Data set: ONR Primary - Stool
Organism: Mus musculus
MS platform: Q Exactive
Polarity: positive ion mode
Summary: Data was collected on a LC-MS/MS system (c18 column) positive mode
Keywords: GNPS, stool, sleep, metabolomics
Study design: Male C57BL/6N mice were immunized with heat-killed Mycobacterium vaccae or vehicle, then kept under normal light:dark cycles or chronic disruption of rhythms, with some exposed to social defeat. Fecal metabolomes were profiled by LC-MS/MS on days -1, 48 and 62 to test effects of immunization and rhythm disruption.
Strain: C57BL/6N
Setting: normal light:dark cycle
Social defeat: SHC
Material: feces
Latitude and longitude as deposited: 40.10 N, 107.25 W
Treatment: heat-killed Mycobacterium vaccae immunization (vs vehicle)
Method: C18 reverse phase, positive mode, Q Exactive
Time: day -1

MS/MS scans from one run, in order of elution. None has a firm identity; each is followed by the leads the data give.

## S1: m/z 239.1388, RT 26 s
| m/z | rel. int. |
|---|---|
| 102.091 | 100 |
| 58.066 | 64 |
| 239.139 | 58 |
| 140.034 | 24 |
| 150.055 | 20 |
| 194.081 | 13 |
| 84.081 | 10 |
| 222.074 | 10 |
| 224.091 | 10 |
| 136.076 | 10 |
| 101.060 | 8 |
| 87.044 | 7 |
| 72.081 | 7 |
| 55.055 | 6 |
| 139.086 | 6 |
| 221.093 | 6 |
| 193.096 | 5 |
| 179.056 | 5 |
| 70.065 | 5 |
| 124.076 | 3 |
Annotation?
Likely formula C12H18N2O3 ([M+H]+, ion C12H19N2O3+). This scan alone may not settle the call.
Peak formulas, by exact mass: 55.055 C4H7+ | 58.066 C3H8N+ | 70.065 C4H8N+ | 72.081 C4H10N+ | 84.081 C5H10N+ | 87.044 C4H7O2+ | 101.060 C5H9O2+ | 102.091 C5H12NO+ | 136.076 C8H10NO+ | 139.086 C7H11N2O+ | 140.034 C6H6NO3+ (C6H13N lost) | 150.055 C8H8NO2+ (C4H11NO lost) | 193.096 C10H13N2O2+ (C2H6O lost) | 194.081 C10H12NO3+ (C2H7N lost) | 239.139 precursor

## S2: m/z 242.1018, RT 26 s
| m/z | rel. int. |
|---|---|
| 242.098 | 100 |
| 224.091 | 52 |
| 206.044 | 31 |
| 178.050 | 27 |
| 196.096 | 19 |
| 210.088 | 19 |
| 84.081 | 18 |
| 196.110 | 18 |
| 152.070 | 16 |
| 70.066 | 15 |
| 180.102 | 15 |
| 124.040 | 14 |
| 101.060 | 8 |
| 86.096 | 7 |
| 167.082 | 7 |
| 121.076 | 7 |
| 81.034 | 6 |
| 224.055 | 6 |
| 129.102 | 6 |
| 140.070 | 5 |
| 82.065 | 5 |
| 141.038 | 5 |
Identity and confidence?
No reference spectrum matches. No confident formula. Neutral losses: H2O to 224.091, CH2O2 to 196.096. Small ions: 152.070 C8H10NO2+, 140.070 C7H10NO2+, 124.040 C6H6NO2+, 121.076 C7H9N2+, 101.060 C5H9O2+, 86.096 C5H12N+, 84.081 C5H10N+, 82.065 C5H8N+, 81.034 C5H5O+, 70.066 C4H8N+.

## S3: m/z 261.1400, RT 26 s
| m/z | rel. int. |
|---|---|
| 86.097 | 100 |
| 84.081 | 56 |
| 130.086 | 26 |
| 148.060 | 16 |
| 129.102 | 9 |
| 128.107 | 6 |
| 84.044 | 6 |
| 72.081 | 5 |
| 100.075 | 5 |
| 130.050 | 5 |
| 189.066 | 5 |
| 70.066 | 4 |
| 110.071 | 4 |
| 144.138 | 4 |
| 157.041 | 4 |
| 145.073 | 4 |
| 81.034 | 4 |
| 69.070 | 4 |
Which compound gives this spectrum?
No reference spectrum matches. No confident formula. Small ions: 86.097 C5H12N+, 84.081 C5H10N+, 72.081 C4H10N+.

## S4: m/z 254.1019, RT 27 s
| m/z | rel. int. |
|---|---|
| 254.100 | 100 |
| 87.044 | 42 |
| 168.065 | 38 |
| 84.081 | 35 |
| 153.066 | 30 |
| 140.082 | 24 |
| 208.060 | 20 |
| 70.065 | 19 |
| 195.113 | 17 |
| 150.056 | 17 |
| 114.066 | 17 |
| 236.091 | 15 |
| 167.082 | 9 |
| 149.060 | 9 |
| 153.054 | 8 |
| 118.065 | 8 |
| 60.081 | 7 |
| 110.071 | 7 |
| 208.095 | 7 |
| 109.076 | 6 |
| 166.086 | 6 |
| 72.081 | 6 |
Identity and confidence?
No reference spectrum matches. Candidate ion formulas, none certain: C12H16NO5+ (63% of fragment height). If right, neutral C12H15NO5, [M+H]+. Assuming C12H16NO5+: assigned ions: 236.091 C12H14NO4+, 208.060 C10H10NO4+, 168.065 C8H10NO3+, 166.086 C9H12NO2+, 153.054 C8H9O3+, 150.056 C8H8NO2+, 149.060 C9H9O2+, 118.065 C8H8N+, 87.044 C4H7O2+, 84.081 C5H10N+, 72.081 C4H10N+, 70.065 C4H8N+, 60.081 C3H10N+. Neutral losses: H2O to 236.091, C2H6O to 208.060.

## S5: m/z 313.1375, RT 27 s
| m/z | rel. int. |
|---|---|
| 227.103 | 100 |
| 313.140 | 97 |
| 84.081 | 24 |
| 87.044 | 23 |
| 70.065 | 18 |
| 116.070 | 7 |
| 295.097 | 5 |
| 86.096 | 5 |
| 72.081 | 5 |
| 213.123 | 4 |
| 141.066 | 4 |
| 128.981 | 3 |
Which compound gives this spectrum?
Ion formula probably C14H21N2O6+.
Peak formulas, by exact mass: 70.065 C4H8N+ | 72.081 C4H10N+ | 84.081 C5H10N+ | 86.096 C5H12N+ | 87.044 C4H7O2+ | 116.070 C5H10NO2+ | 213.123 C10H17N2O3+ | 227.103 C10H15N2O4+ (C4H6O2 lost) | 313.140 precursor

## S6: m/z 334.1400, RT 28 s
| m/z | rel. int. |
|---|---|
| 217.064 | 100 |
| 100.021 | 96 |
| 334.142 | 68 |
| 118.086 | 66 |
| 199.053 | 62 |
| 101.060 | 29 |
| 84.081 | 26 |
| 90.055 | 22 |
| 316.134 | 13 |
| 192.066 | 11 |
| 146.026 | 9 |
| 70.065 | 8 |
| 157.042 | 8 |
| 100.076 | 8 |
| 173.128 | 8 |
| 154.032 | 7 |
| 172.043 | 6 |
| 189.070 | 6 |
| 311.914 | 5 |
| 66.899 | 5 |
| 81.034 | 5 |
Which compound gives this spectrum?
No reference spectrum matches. No confident formula. Small ions: 118.086 C5H12NO2+, 101.060 C5H9O2+, 100.076 C5H10NO+, 90.055 C3H8NO2+, 84.081 C5H10N+, 70.065 C4H8N+.

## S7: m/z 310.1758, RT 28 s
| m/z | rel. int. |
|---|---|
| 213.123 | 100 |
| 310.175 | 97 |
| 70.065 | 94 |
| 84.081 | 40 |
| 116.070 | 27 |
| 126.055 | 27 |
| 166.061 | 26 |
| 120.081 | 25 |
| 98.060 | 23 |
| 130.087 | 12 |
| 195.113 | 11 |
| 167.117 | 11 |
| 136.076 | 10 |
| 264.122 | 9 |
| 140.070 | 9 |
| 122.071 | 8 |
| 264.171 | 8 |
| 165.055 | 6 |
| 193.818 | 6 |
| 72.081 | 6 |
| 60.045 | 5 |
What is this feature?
Likely Pro-Pro-Pro, O=C(O)C1CCCN1C(=O)C1CCCN1C(=O)C1CCCN1 or a close isomer (C15H23N3O4, [M+H]+). Class: Polypeptides.
Peak formulas, by exact mass: 60.045 C2H6NO+ | 70.065 C4H8N+ | 72.081 C4H10N+ | 84.081 C5H10N+ | 98.060 C5H8NO+ | 116.070 C5H10NO2+ | 120.081 C8H10N+ | 122.071 C6H8N3+ | 126.055 C6H8NO2+ | 130.087 C6H12NO2+ | 136.076 C8H10NO+ | 140.070 C7H10NO2+ | 165.055 C9H9O3+ | 166.061 C7H8N3O2+ | 167.117 C9H15N2O+ | 195.113 C10H15N2O2+ | 213.123 C10H17N2O3+ (C5H7NO lost) | 264.122 C14H18NO4+ (CH6N2 lost) | 264.171 C14H22N3O2+ (CH2O2 lost) | 310.175 precursor
Structure candidates for C15H23N3O4 [M+H]+, most likely first: Pro-Pro-Pro, O=C(O)C1CCCN1C(=O)C1CCCN1C(=O)C1CCCN1 (0.75) | other (0.25)

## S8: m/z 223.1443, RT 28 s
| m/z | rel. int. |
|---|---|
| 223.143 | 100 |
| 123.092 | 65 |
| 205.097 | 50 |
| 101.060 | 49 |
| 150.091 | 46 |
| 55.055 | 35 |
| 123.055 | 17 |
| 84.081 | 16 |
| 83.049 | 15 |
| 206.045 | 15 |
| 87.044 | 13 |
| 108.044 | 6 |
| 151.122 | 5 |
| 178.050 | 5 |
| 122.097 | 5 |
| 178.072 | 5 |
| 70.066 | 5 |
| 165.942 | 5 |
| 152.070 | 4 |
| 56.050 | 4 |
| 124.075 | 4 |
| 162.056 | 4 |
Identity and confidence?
Ion formula probably C12H19N2O2+. This scan alone may not settle the call.
Peak formulas, by exact mass: 55.055 C4H7+ | 56.050 C3H6N+ | 70.066 C4H8N+ | 83.049 C5H7O+ | 84.081 C5H10N+ | 87.044 C4H7O2+ | 101.060 C5H9O2+ | 108.044 C6H6NO+ | 122.097 C8H12N+ | 123.055 C6H7N2O+ | 123.092 C7H11N2+ | 124.075 C7H10NO+ (C5H9NO lost) | 150.091 C9H12NO+ (C3H7NO lost) | 151.122 C9H15N2+ (C3H4O2 lost) | 223.143 precursor

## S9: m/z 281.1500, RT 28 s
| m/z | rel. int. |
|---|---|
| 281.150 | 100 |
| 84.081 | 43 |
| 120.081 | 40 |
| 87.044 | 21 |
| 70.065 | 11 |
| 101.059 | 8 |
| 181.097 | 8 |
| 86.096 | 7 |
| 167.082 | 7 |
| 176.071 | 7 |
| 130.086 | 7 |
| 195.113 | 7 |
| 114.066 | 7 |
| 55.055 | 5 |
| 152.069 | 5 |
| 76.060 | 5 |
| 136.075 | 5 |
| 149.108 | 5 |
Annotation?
Ion formula probably C14H21N2O4+. This scan alone may not settle the call.
Peak formulas, by exact mass: 55.055 C4H7+ | 70.065 C4H8N+ | 84.081 C5H10N+ | 86.096 C5H12N+ | 87.044 C4H7O2+ | 101.059 C5H9O2+ | 120.081 C8H10N+ | 130.086 C6H12NO2+ | 136.075 C8H10NO+ | 149.108 C9H13N2+ | 167.082 C8H11N2O2+ | 176.071 C10H10NO2+ | 181.097 C9H13N2O2+ | 195.113 C10H15N2O2+ (C4H6O2 lost) | 281.150 precursor
Structure candidates, most likely first: C[N+](C)(C)CC(=O)NC(Cc1ccc(O)cc1)C(=O)O as [M]+ (0.30) | Val-Tyr, CC(C)C(N)C(=O)NC(Cc1ccc(O)cc1)C(=O)O as [M+H]+ (0.07) | other (0.63)

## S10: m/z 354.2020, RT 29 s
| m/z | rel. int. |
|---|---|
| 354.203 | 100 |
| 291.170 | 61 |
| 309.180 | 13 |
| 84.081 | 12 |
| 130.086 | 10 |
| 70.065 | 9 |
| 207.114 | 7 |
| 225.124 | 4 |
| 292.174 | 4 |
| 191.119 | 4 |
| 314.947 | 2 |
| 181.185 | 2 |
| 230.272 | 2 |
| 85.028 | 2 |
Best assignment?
Ion formula probably C17H28N3O5+.
Peak formulas, by exact mass: 70.065 C4H8N+ | 84.081 C5H10N+ | 130.086 C6H12NO2+ | 191.119 C11H15N2O+ | 225.124 C11H17N2O3+ | 291.170 C16H23N2O3+ (CH5NO2 lost) | 309.180 C16H25N2O4+ (CH3NO lost) | 354.203 precursor

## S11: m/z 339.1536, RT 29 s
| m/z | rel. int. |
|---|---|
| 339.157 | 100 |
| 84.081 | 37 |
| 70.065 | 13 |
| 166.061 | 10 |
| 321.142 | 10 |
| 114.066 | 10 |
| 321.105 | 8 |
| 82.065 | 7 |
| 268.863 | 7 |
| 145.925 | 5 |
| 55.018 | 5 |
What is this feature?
Likely formula C16H22N2O6 ([M+H]+, ion C16H23N2O6+). This scan alone may not settle the call.
Peak formulas, by exact mass: 55.018 C3H3O+ | 70.065 C4H8N+ | 82.065 C5H8N+ | 84.081 C5H10N+ | 339.157 precursor

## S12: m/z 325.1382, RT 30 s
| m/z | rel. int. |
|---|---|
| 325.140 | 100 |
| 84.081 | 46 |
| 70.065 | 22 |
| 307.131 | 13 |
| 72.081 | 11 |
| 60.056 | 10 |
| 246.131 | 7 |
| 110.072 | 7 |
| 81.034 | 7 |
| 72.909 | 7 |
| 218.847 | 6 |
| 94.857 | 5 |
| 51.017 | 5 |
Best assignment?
Ion formula probably C15H21N2O6+. This scan alone may not settle the call.
Peak formulas, by exact mass: 70.065 C4H8N+ | 72.081 C4H10N+ | 81.034 C5H5O+ | 84.081 C5H10N+ | 325.140 precursor

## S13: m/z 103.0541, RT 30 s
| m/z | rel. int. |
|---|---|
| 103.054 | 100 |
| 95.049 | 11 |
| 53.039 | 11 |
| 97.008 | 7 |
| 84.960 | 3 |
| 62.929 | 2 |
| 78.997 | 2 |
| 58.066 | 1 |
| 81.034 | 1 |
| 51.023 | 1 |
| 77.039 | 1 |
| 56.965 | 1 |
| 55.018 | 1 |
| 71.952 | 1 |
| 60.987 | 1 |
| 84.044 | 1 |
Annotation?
Ion formula C8H7+; adduct and structure open. This scan alone may not settle the call.

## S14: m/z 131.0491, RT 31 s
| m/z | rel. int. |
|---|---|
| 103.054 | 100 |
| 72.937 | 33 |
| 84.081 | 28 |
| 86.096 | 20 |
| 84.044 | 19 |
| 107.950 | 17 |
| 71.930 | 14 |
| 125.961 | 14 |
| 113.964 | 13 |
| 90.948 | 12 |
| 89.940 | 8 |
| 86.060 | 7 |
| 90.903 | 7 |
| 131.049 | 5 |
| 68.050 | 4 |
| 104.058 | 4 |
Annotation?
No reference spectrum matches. No confident formula. Neutral losses: CO to 103.054. Small ions: 103.054 C8H7+, 84.081 C5H10N+.

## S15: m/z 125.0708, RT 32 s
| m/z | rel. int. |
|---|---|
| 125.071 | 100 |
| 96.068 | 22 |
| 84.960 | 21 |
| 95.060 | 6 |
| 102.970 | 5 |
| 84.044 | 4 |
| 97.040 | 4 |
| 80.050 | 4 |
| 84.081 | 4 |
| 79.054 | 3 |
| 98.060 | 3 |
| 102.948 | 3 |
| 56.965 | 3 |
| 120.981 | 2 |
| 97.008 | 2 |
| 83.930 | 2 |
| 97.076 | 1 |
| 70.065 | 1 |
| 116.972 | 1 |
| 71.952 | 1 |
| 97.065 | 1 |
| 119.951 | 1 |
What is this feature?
Ion formula probably C6H9N2O+.
Peak formulas, by exact mass: 70.065 C4H8N+ (C2HNO lost) | 80.050 C5H6N+ (CH3NO lost) | 84.044 C4H6NO+ (C2H3N lost) | 95.060 C5H7N2+ (CH2O lost) | 97.040 C4H5N2O+ (C2H4 lost) | 97.076 C5H9N2+ (CO lost) | 98.060 C5H8NO+ (HCN lost) | 125.071 precursor
Structure candidates for C6H8N2O [M+H]+, most likely first: Cn1cnc(CC=O)c1 (0.10) | other (0.90)

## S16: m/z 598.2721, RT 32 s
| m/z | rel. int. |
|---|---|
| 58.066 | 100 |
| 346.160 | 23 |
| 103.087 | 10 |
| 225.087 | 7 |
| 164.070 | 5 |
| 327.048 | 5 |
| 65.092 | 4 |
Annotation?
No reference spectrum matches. No confident formula. Small ions: 103.087 C4H11N2O+, 58.066 C3H8N+.

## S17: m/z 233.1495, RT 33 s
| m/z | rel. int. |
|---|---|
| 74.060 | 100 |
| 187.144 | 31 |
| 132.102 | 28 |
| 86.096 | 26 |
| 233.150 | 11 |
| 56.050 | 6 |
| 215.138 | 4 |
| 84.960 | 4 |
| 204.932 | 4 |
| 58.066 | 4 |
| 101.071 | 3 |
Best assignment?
Likely formula C10H20N2O4 ([M+H]+, ion C10H21N2O4+).
Peak formulas, by exact mass: 56.050 C3H6N+ | 74.060 C3H8NO+ | 86.096 C5H12N+ | 132.102 C6H14NO2+ | 187.144 C9H19N2O2+ (CH2O2 lost) | 233.150 precursor
Structure candidates for C10H20N2O4 [M+H]+, most likely first: Threonylleucine, CC(C)CC(NC(=O)C(N)C(C)O)C(=O)O (0.30) | Thr-Ile, CCC(C)C(NC(=O)C(N)C(C)O)C(=O)O (0.10) | other (0.60)

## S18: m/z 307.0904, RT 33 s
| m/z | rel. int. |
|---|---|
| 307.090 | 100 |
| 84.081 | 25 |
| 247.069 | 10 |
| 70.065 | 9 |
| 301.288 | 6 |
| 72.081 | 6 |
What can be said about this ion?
Ion formula probably C12H16N2NaO6+. This scan alone may not settle the call.
Peak formulas, by exact mass: 70.065 C4H8N+ | 72.081 C4H10N+ | 84.081 C5H10N+ | 247.069 C10H12N2NaO4+ (C2H4O2 lost) | 307.090 precursor

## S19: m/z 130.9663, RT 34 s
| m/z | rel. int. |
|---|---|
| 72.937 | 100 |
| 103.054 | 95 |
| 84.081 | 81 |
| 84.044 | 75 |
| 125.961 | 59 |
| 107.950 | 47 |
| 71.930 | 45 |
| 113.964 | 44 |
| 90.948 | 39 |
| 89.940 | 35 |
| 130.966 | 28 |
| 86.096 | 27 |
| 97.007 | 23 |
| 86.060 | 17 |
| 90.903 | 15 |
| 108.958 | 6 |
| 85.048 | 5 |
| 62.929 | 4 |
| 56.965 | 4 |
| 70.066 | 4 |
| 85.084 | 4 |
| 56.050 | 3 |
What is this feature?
Probably not a sample metabolite as such: iron adduct ion, FeC2H5NO2+.

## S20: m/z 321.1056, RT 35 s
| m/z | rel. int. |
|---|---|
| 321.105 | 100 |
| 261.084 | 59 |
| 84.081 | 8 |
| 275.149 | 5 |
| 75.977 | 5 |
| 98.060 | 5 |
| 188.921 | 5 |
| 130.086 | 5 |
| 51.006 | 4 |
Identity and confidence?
Ion formula probably C13H18N2NaO6+. This scan alone may not settle the call.
Peak formulas, by exact mass: 84.081 C5H10N+ | 98.060 C5H8NO+ | 130.086 C6H12NO2+ | 261.084 C11H14N2NaO4+ (C2H4O2 lost) | 321.105 precursor

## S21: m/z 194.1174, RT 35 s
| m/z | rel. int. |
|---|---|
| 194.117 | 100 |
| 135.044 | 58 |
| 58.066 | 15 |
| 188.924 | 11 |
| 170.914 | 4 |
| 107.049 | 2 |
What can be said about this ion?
[M]+ of C11H16NO2; a weak lead is (4-carboxyphenyl)methyl-trimethylazanium, C[N+](C)(C)Cc1ccc(C(=O)O)cc1 or something close to it. Class: Benzene and substituted derivatives.
Peak formulas, by exact mass: 58.066 C3H8N+ | 135.044 C8H7O2+ (C3H9N lost) | 194.117 precursor
Structure candidates for C11H16NO2 [M]+, most likely first: (4-carboxyphenyl)methyl-trimethylazanium, C[N+](C)(C)Cc1ccc(C(=O)O)cc1 (0.39) | (3-carboxyphenyl)methyl-trimethylazanium, C[N+](C)(C)Cc1cccc(C(=O)O)c1 (0.03) | other (0.58)

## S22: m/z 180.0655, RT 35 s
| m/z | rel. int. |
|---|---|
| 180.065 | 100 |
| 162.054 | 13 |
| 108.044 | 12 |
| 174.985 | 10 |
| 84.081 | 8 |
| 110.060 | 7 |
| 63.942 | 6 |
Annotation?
Ion formula probably C9H10NO3+.
Peak formulas, by exact mass: 108.044 C6H6NO+ (C3H4O2 lost) | 110.060 C6H8NO+ (C3H2O2 lost) | 162.054 C9H8NO2+ (H2O lost) | 180.065 precursor
Structure candidates for C9H9NO3 [M+H]+, most likely first: 3-[6-(hydroxymethyl)-2-pyridinyl]-3-oxopropanal, O=CCC(=O)c1cccc(CO)n1 (0.11) | 3-hydroxy-1-(5-methoxy-3-pyridinyl)prop-2-en-1-one, COc1cncc(C(=O)C=CO)c1 (0.04) | other (0.85)
